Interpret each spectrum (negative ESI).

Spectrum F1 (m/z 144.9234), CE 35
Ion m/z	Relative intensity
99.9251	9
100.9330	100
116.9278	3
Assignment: Likely inorganic or metal-containing ion. Retention 12.1 min.

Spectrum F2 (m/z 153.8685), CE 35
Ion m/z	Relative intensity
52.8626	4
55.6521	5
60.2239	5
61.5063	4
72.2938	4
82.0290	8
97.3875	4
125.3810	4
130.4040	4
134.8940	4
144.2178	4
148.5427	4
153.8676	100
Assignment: Likely inorganic or metal-containing ion. This scan alone may not settle the call. Retention 12.1 min.

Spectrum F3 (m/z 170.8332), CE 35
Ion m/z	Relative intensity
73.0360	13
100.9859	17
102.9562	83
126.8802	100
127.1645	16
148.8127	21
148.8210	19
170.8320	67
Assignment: Likely inorganic or metal-containing ion. This scan alone may not settle the call. Retention 12.1 min.

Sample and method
Source: Homo sapiens
Acquired on: Thermo Fusion Tribrid Orbitrap
Preparation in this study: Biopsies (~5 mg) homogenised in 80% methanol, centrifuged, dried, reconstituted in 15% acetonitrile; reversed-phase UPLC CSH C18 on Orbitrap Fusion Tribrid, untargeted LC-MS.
Run details: clinical group: non-IBD control; material: colon biopsy; treatment: none (non-IBD control); sample source: Biopsy; factor: Control
Study: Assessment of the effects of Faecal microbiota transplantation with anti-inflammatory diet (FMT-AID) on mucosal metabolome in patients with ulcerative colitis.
